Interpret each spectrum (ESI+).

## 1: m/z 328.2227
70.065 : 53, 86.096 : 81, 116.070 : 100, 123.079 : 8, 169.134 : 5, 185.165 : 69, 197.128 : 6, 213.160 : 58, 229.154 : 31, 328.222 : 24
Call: [M+H]+ of C16H29N3O4; a weak lead is Leu-Val-Pro, CC(C)CC(N)C(=O)NC(C(=O)N1CCCC1C(=O)O)C(C)C or something close to it. Class: Carboxylic acids and derivatives. (p = 0.52). Elutes at 113 s.
Peak assignments: m/z 328.222 C16H30N3O4+ precursor; m/z 229.154 C11H21N2O3+; m/z 213.160 C11H21N2O2+; m/z 197.128 C10H17N2O2+; m/z 185.165 C10H21N2O+; m/z 169.134 C9H17N2O+; m/z 123.079 C8H11O+; m/z 116.070 C5H10NO2+; m/z 86.096 C5H12N+; m/z 70.065 C4H8N+
Chance of each structure for C16H29N3O4 [M+H]+: Ile-Val-Pro, CCC(C)C(N)C(=O)NC(C(=O)N1CCCC1C(=O)O)C(C)C: 10%; Val-Ile-Pro, CCC(C)C(NC(=O)C(N)C(C)C)C(=O)N1CCCC1C(=O)O: 8%; Leu-Val-Pro, CC(C)CC(N)C(=O)NC(C(=O)N1CCCC1C(=O)O)C(C)C: 6%; Val-Leu-Pro, CC(C)CC(NC(=O)C(N)C(C)C)C(=O)N1CCCC1C(=O)O: 4%; not listed: 72%

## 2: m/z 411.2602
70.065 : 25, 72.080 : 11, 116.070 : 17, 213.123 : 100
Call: [M+H]+ of C20H34N4O5; probably CC(C)C(N)C(=O)NC(C(=O)N1CCCC1C(=O)N1CCCC1C(=O)O)C(C)C or a near isomer. (p = 0.76). Elutes at 90 s.
Peak assignments: m/z 213.123 C10H17N2O3+; m/z 116.070 C5H10NO2+; m/z 72.080 C4H10N+; m/z 70.065 C4H8N+
Chance of each structure for C20H34N4O5 [M+H]+: CC(C)C(N)C(=O)NC(C(=O)N1CCCC1C(=O)N1CCCC1C(=O)O)C(C)C: 76%; not listed: 24%

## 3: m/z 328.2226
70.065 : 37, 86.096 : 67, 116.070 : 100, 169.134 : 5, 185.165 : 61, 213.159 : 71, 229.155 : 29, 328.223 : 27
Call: [M+H]+ of C16H29N3O4; a weak lead is Leu-Val-Pro, CC(C)CC(N)C(=O)NC(C(=O)N1CCCC1C(=O)O)C(C)C or something close to it. Class: Carboxylic acids and derivatives. (p = 0.52). Elutes at 114 s.
Peak assignments: m/z 328.223 C16H30N3O4+ precursor; m/z 229.155 C11H21N2O3+; m/z 213.159 C11H21N2O2+; m/z 185.165 C10H21N2O+; m/z 169.134 C9H17N2O+; m/z 116.070 C5H10NO2+; m/z 86.096 C5H12N+; m/z 70.065 C4H8N+
Chance of each structure for C16H29N3O4 [M+H]+: Ile-Val-Pro, CCC(C)C(N)C(=O)NC(C(=O)N1CCCC1C(=O)O)C(C)C: 10%; Val-Ile-Pro, CCC(C)C(NC(=O)C(N)C(C)C)C(=O)N1CCCC1C(=O)O: 8%; Leu-Val-Pro, CC(C)CC(N)C(=O)NC(C(=O)N1CCCC1C(=O)O)C(C)C: 6%; Val-Leu-Pro, CC(C)CC(NC(=O)C(N)C(C)C)C(=O)N1CCCC1C(=O)O: 4%; not listed: 72%

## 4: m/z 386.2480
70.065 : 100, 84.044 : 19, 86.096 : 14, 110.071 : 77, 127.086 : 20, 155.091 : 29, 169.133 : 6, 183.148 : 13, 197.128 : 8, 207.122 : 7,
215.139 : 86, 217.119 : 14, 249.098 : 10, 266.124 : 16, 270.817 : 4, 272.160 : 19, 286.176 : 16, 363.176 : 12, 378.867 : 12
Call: Tentative composition C18H33N4O5+. What was isolated is the M+1 isotope of that ion. (p = 0.61). Elutes at 119 s.

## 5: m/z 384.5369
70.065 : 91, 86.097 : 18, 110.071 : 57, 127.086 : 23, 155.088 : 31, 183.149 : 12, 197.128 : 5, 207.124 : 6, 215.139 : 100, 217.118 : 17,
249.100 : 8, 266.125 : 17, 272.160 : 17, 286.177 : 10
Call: Fragments with one fitting formula: 86.097 C5H12N+, 70.065 C4H8N+. Possible markers: 86.097 (leucine or isoleucine immonium), 70.065 (proline immonium). Elutes at 111 s.

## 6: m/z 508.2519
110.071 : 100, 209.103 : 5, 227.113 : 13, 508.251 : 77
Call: Composition C22H34N7O7+; not identified further. Class: Polypeptides. A better scan would help confirm this. (p = 0.94). Elutes at 118 s.
Peak assignments: m/z 508.251 C22H34N7O7+ precursor; m/z 110.071 C5H8N3+

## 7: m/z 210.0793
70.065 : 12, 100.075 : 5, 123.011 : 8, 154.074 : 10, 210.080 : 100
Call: Likely 3[N-Morpholino]propane sulfonic acid, O=S(=O)(O)CCCN1CCOCC1 (C7H15NO4S, [M+H]+). Class: Oxazinanes. (p = 0.78). Elutes at 109 s.
Peak assignments: m/z 210.080 C7H16NO4S+ precursor; m/z 123.011 C3H7O3S+; m/z 100.075 C5H10NO+ methylene-morpholinium; m/z 70.065 C4H8N+
Chance of each structure for C7H15NO4S [M+H]+: 3[N-Morpholino]propane sulfonic acid, O=S(=O)(O)CCCN1CCOCC1: 78%; not listed: 22%

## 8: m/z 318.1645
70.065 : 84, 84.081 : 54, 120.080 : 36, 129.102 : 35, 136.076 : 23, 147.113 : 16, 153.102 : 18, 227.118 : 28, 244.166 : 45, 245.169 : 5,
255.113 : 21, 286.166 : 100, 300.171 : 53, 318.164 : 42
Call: Losses from the precursor: C2H2O3 to 244.166. Fragments with one fitting formula: 84.081 C5H10N+, 70.065 C4H8N+. Possible markers: 84.081 (lysine or pipecolate immonium), 70.065 (proline immonium). Elutes at 100 s.

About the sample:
Organism: Burkholderia cenocepacia
Acquired on: impact II
Run details: strain: C5424; time: 48 h; medium: LB; extract: solid-phase extraction; treatment: untreated control
Title: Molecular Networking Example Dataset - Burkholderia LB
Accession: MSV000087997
